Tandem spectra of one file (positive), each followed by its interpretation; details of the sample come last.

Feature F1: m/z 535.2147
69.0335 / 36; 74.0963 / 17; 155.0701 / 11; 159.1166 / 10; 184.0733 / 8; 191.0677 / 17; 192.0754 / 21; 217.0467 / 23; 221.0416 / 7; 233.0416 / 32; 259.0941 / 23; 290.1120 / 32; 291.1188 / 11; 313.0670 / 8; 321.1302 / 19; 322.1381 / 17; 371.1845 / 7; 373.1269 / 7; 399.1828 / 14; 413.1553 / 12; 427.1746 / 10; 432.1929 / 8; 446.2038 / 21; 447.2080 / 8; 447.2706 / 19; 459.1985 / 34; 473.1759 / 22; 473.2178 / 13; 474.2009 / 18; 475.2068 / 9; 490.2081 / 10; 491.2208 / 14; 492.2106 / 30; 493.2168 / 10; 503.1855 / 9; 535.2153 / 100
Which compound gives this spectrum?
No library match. Ranked ion formulas (unconfirmed): C26H30F3N4O5+ 0.08. Losses from the precursor: HNCO to 492.2106. Fragments with one fitting formula: 159.1166 C12H15+, 155.0701 C8H11O3+, 74.0963 C4H12N+, 69.0335 C4H5O+. RT = 5.4 min

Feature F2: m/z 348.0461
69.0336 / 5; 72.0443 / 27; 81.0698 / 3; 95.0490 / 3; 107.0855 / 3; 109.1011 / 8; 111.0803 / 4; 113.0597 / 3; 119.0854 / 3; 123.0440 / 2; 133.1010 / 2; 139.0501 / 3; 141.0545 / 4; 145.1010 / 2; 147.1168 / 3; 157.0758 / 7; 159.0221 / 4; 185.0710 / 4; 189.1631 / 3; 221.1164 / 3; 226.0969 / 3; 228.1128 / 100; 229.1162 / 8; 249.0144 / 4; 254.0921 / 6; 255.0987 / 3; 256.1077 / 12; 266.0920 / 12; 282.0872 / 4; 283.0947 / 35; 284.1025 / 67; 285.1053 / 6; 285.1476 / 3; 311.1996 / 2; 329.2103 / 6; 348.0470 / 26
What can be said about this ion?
Tentative composition C15H14N3O3S2+. Confidence 0.51. RT = 5.3 min.
Assigned peaks: 69.0336: C4H5O+ | 72.0443: C3H6NO+ | 141.0545: C7H9O3+ | 157.0758: C10H9N2+ | 228.1128: C13H14N3O+ | 254.0921: C14H12N3O2+ | 256.1077: C14H14N3O2+ | 266.0920: C15H12N3O2+ | 282.0872: C15H12N3O3+ | 283.0947: C15H13N3O3+• | 284.1025: C15H14N3O3+ | 348.0470: C15H14N3O3S2+ precursor

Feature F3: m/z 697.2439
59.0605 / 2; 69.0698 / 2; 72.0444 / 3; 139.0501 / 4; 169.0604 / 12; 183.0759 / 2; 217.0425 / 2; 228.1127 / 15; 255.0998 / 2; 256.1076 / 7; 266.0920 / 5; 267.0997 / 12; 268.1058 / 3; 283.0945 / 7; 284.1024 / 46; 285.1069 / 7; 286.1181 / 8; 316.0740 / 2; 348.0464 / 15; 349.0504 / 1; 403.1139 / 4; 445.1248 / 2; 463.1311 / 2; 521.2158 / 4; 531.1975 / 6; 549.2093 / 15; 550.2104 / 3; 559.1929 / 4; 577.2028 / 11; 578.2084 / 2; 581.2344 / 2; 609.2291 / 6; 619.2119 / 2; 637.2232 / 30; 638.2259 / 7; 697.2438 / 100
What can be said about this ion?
Tentative composition C34H42NaO14+. A better scan would help confirm this. Confidence 0.72. RT = 5.4 min.
Assigned peaks: 69.0698: C5H9+ | 228.1127: C13H17NaO2+• | 256.1076: C14H17NaO3+• | 266.0920: C15H15NaO3+• | 267.0997: C15H16NaO3+ | 283.0945: C15H16NaO4+ | 284.1024: C15H17NaO4+• | 286.1181: C15H19NaO4+• | 348.0464: C16H12O9+• | 403.1139: C22H20NaO6+ | 445.1248: C24H22NaO7+ | 531.1975: C29H32NaO8+ | 559.1929: C30H32NaO9+ | 577.2028: C30H34NaO10+ | 581.2344: C30H38NaO10+ | 609.2291: C31H38NaO11+ | 637.2232: C32H38NaO12+ | 697.2438: C34H42NaO14+ precursor

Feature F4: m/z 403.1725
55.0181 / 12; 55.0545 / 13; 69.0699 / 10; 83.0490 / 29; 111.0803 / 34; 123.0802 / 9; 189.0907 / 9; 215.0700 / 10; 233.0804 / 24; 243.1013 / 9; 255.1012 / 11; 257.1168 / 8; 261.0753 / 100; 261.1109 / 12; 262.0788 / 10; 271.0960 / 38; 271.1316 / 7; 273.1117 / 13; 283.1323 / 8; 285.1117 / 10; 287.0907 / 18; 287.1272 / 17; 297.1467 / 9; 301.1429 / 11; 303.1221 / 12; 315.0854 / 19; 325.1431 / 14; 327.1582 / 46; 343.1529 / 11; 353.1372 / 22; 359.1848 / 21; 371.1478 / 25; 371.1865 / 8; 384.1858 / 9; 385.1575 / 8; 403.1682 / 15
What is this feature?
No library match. Formula: undetermined. Losses from the precursor: CH4O to 371.1478, C2H4O2 to 343.1529. Fragments with one fitting formula: 123.0802 C8H11O+, 111.0803 C7H11O+, 83.0490 C5H7O+, 69.0699 C5H9+, 55.0545 C4H7+, 55.0181 C3H3O+. RT = 5.4 min

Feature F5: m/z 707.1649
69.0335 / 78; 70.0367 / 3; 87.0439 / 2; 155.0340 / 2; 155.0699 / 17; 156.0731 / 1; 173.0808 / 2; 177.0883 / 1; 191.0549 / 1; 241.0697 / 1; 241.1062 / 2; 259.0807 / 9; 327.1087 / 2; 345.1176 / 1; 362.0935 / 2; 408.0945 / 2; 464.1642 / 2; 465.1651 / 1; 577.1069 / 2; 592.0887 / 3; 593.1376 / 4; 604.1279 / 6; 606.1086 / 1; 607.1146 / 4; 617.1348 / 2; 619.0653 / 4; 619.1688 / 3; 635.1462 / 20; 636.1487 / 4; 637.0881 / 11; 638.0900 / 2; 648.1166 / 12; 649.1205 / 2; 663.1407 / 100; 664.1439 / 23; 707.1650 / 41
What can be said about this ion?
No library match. Formula: undetermined. Fragments with one fitting formula: 155.0699 C8H11O3+, 69.0335 C4H5O+. RT = 5.4 min

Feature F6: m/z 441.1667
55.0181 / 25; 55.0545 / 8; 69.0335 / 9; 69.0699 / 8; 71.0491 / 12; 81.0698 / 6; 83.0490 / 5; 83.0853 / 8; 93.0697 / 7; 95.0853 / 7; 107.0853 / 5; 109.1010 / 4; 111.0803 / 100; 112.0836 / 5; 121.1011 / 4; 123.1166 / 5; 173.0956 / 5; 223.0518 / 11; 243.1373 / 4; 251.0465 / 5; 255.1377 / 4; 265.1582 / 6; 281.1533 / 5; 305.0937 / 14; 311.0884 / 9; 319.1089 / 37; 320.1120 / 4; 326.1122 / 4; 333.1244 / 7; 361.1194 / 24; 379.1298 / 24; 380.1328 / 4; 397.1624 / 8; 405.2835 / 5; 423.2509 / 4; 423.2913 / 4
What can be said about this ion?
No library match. Ranked ion formulas (unconfirmed): C21H30O8P+ 0.73; C26H26NaO5+ 0.12. The first would be C21H29O8P as [M+H]+. Under C21H30O8P+: peaks explained: 379.1298 C19H24O6P+, 361.1194 C19H22O5P+, 333.1244 C18H22O4P+, 319.1089 C17H20O4P+, 311.0884 C11H20O8P+, 305.0937 C16H18O4P+, 281.1533 C19H21O2+, 265.1582 C19H21O+, 251.0465 C12H12O4P+, 223.0518 C11H12O3P+, 173.0956 C12H13O+, 123.1166 C9H15+, 111.0803 C7H11O+, 109.1010 C8H13+, 107.0853 C8H11+, 95.0853 C7H11+, 93.0697 C7H9+, 83.0853 C6H11+, 83.0490 C5H7O+, 81.0698 C6H9+, 71.0491 C4H7O+, 69.0699 C5H9+, 69.0335 C4H5O+, 55.0545 C4H7+, 55.0181 C3H3O+. RT = 5.4 min

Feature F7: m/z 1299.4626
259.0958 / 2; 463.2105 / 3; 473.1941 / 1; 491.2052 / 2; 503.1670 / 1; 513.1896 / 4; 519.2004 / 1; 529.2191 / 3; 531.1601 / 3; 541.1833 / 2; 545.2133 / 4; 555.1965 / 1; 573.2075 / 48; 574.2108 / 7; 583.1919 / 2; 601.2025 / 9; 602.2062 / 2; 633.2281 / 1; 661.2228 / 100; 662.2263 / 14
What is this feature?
Ion formula C68H76NaO24+; adduct and structure open. Another ion of the same compound would help confirm this. Much of the strong signal is not assigned to this ion. RT = 5.4 min

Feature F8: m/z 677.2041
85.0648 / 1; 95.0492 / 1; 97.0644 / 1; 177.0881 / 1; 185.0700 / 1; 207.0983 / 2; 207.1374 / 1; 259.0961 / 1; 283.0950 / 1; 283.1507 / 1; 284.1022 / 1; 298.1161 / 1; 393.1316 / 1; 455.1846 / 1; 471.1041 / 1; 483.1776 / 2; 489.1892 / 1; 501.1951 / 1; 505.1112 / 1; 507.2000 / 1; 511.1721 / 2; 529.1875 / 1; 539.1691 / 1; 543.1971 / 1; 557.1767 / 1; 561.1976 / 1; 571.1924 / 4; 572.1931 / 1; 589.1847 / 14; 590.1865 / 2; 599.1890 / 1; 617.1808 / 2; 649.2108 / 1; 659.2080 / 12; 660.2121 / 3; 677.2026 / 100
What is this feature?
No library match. Formula: undetermined. Fragments with one fitting formula: 97.0644 C6H9O+, 95.0492 C6H7O+. RT = 5.3 min

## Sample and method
Species: Alternaria
Instrument: Q Exactive
This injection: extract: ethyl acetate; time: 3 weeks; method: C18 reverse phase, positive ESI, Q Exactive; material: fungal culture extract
Project: Chemical and Genetic Fungal Diversity
Keywords: LCMS, ALTERNARIA
